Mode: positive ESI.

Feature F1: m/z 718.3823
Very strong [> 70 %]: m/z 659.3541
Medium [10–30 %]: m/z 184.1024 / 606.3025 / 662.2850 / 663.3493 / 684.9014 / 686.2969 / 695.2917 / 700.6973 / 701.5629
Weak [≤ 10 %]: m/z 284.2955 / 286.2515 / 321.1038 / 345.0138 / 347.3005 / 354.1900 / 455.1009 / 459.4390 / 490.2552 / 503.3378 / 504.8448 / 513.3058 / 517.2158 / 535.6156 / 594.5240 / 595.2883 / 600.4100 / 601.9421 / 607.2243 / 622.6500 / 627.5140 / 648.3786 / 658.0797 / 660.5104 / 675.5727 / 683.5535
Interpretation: Best ion formula, uncertain: C35H62NO10P2+. This ion alone may not settle the call. RT 512 s.
Fragment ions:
663.3493 C32H57O10P2+ (C3H5N lost)
659.3541 C33H57O9P2+ (C2H5NO lost)
354.1900 C18H28NO6+

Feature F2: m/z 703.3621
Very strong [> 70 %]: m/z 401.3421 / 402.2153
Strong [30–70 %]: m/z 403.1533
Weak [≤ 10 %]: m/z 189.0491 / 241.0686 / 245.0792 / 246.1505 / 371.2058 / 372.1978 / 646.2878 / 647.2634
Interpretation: Best ion formula, uncertain: C35H59O10P2+. What was isolated is the M+2 isotope of that ion. RT 517 s.

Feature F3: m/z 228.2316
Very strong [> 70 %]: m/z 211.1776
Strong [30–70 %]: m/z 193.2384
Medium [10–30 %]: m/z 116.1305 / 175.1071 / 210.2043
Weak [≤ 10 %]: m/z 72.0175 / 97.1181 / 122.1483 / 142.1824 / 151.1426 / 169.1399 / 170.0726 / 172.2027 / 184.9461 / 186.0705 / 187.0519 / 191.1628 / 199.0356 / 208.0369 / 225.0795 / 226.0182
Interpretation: Best ion formula, uncertain: C14H30NO+. A better scan would help confirm this. Much of the strong signal is not assigned to this ion. RT 518 s.

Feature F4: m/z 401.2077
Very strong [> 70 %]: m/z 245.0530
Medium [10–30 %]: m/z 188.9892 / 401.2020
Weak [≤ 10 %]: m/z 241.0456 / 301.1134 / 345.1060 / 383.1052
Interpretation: Best ion formula, uncertain: C22H34KO4+. This ion alone may not settle the call. Much of the strong signal is not assigned to this ion. RT 521 s.

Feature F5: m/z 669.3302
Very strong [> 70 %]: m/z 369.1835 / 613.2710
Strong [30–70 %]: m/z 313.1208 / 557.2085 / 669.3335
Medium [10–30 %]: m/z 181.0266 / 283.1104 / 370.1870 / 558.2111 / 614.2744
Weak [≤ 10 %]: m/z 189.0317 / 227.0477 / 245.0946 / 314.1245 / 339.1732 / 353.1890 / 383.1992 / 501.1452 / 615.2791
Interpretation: Neutral losses: C4H8 to 613.2710. Tentative formulas, best first: C41H46N2NaO5+ 0.24. RT 523 s.

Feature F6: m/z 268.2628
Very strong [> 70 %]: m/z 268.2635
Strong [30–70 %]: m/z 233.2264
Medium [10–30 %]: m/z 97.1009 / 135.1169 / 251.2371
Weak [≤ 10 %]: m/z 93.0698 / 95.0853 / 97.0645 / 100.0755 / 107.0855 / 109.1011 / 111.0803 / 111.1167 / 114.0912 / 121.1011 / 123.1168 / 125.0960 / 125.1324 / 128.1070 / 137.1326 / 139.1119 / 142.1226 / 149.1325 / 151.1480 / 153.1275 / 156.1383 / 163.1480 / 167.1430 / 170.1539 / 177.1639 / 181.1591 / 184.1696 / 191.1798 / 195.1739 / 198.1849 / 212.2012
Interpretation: Tentatively the lipid FA 17:1 amide (C17H33NO, [M+H]+). RT 523 s.
Fragment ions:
268.2635 precursor
251.2371 C17H31O+ (NH3 lost)
233.2264 C17H29+ (H2O + NH3 lost)
212.2012 C13H26NO+ (C4H8 lost)
198.1849 C12H24NO+ (C5H10 lost)
195.1739 C13H23O+ (C4H11N lost)
191.1798 C14H23+ (C3H11NO lost)
184.1696 C11H22NO+ (C6H12 lost)
181.1591 C12H21O+ (C5H13N lost)
170.1539 C10H20NO+ (C7H14 lost)
167.1430 C11H19O+
156.1383 C9H18NO+
153.1275 C10H17O+
151.1480 C11H19+
142.1226 C8H16NO+
139.1119 C9H15O+
137.1326 C10H17+
135.1169 C10H15+
128.1070 C7H14NO+
125.1324 C9H17+
125.0960 C8H13O+
123.1168 C9H15+
121.1011 C9H13+
114.0912 C6H12NO+
111.1167 C8H15+
111.0803 C7H11O+
109.1011 C8H13+
107.0855 C8H11+
100.0755 C5H10NO+
97.1009 C7H13+
97.0645 C6H9O+
95.0853 C7H11+
93.0698 C7H9+

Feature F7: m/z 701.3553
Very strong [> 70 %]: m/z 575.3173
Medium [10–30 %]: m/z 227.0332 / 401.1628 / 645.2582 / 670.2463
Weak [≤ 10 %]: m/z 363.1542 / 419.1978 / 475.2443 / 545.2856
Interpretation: Best ion formula, uncertain: C35H59O10P2+. A better scan would help confirm this. RT 532 s.

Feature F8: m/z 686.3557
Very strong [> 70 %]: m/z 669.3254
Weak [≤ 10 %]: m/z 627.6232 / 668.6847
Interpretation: Neutral losses: NH3 to 669.3254. Tentative formulas, best first: C37H52NO11+ 0.16. RT 536 s.

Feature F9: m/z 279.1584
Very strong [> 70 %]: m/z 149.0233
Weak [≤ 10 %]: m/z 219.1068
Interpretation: C16H23O4+; most likely C16H22O4 as [M+H]+. No structure assigned. Class: Benzene and substituted derivatives. RT 538 s.
Fragment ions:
149.0233 C8H5O3+
Candidates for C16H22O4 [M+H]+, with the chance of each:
Diisobutyl phthalate, CC(C)COC(=O)c1ccccc1C(=O)OCC(C)C, p=30%
Dibutyl phthalate, CCCCOC(=O)c1ccccc1C(=O)OCCCC, p=6%
Octyl hydrogen phthalate, CCCCCCCCOC(=O)c1ccccc1C(=O)O, p=4%
not listed, p=60%

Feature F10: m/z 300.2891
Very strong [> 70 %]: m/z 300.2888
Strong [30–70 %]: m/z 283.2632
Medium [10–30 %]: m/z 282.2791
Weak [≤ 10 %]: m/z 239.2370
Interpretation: C18H38NO2+; most likely C18H37NO2 as [M+H]+. No structure assigned. RT 540 s.
Fragment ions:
300.2888 precursor
283.2632 C18H35O2+ (NH3 lost)
282.2791 C18H36NO+ (H2O lost)
239.2370 C16H31O+ (C2H7NO lost)
Candidates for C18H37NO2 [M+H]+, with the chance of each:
Palmitoylethanolamide, CCCCCCCCCCCCCCCC(=O)NCCO, p=19%
not listed, p=81%

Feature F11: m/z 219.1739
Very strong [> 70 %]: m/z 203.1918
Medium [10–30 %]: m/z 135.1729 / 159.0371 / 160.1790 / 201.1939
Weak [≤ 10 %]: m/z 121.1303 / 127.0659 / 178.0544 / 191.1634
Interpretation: Best ion formula, uncertain: C15H23O+. A better scan would help confirm this. Much of the strong signal is not assigned to this ion. RT 553 s.

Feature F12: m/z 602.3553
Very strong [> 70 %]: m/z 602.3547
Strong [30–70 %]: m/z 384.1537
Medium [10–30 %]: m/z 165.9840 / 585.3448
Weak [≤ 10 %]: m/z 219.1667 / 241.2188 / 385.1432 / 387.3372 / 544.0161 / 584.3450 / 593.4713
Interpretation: Likely Cn1c(=O)n(Cc2cc(C(C)(C)C)c(O)c(C(C)(C)C)c2)c(=O)n(Cc2cc(C(C)(C)C)c(O)c(C(C)(C)C)c2)c1=O (C34H49N3O5, [M+Na]+). Class: Benzene and substituted derivatives. A better scan would help confirm this. RT 558 s.
Fragment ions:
602.3547 precursor
584.3450 C34H47N3NaO4+ (H2O lost)
385.1432 C23H22NaO4+
241.2188 C15H29O2+
Candidates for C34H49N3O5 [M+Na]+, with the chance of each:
Cn1c(=O)n(Cc2cc(C(C)(C)C)c(O)c(C(C)(C)C)c2)c(=O)n(Cc2cc(C(C)(C)C)c(O)c(C(C)(C)C)c2)c1=O, p=73%
not listed, p=27%

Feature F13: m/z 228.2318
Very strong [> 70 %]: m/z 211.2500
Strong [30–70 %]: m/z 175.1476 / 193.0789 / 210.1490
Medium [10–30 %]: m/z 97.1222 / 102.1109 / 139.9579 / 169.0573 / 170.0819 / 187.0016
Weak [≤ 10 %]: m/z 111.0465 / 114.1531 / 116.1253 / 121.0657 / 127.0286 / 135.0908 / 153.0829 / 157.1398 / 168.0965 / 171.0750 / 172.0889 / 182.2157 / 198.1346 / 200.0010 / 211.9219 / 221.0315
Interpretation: Best ion formula, uncertain: C14H30NO+. A better scan would help confirm this. Much of the strong signal is not assigned to this ion. RT 567 s.

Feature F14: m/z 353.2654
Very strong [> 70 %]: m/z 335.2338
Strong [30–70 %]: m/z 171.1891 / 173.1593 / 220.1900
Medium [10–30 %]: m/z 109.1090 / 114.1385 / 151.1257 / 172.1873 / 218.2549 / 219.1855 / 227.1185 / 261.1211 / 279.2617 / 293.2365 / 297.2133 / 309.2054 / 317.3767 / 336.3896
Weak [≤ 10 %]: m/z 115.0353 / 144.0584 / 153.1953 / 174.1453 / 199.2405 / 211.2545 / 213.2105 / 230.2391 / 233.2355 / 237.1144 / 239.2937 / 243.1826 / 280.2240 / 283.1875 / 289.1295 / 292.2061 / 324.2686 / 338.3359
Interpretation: Best ion formula, uncertain: C19H38NaO4+. This ion alone may not settle the call. RT 578 s.

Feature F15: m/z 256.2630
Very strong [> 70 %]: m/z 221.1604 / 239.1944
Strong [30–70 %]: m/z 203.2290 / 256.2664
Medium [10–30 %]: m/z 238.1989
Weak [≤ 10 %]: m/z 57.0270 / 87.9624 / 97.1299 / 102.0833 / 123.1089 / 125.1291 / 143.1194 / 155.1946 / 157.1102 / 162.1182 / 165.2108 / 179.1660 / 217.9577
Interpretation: Best ion formula, uncertain: C16H34NO+. A better scan would help confirm this. Much of the strong signal is not assigned to this ion. RT 578 s.

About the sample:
Acquired on: LTQ Velos ETD
Run type: pooled QC
Method: lipidomics LC-MS/MS positive mode
Title: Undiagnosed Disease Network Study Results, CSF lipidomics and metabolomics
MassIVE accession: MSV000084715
